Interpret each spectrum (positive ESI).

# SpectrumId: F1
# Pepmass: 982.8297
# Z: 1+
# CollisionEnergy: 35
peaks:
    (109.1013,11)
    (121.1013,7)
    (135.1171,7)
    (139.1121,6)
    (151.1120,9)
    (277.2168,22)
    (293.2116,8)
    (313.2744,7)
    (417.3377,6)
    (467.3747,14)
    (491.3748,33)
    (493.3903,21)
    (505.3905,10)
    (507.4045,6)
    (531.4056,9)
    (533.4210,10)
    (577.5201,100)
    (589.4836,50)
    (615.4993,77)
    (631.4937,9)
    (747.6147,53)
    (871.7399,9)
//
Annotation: Fragments with one fitting formula: 151.1120 C10H15O+, 139.1121 C9H15O+, 135.1171 C10H15+, 121.1013 C9H13+, 109.1013 C8H13+. No formula scored well. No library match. Eluted at 596 s.

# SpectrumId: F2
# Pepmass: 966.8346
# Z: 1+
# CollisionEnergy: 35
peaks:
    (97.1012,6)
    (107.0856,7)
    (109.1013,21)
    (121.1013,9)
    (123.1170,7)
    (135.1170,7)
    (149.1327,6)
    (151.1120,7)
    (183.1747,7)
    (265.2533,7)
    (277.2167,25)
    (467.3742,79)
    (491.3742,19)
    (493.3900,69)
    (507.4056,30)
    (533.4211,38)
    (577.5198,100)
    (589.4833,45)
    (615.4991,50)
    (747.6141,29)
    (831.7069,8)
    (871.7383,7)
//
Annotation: Fragments with one fitting formula: 151.1120 C10H15O+, 149.1327 C11H17+, 135.1170 C10H15+, 123.1170 C9H15+, 121.1013 C9H13+, 109.1013 C8H13+, 107.0856 C8H11+, 97.1012 C7H13+. No formula scored well. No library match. Eluted at 597 s.

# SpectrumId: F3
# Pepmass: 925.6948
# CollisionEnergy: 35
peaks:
    (95.0855,30) (C7H11+)
    (109.1011,15) (C8H13+)
    (149.0960,11) (C10H13O+)
    (277.2172,17) (C18H29O2+)
    (314.2766,11)
    (339.2903,10) (C21H39O3+)
    (349.1994,20)
    (467.3723,10) (C28H51O5+)
    (468.3758,11) (C35H48+•)
    (494.3952,14) (C30H54O5+•)
    (576.5046,17) (C39H69K+•)
    (577.5205,72) (C37H69O4+)
    (578.5233,100)
    (579.5250,12)
    (580.5331,14)
    (608.4975,13)
    (616.5083,11) (C39H68O5+•)
    (634.5137,14)
    (775.3115,9)
    (837.5999,71) (C50H86KO7+)
    (857.6819,16)
    (907.6836,13)
//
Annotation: Best ion formula, uncertain: C55H98KO8+. Likely class: Glycerolipids. Another ion of the same compound would help confirm this. Eluted at 598 s.

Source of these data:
Organism: Homo sapiens
Mass spectrometer: Obitrap ID-X Tribrid
Run details: material: tibial bone; method: reversed-phase C18, positive ESI, lipidomics; time: 2-10 days (fresh, pre-placement); clinical group: deceased body donor; decomposition stage: Fresh
Project: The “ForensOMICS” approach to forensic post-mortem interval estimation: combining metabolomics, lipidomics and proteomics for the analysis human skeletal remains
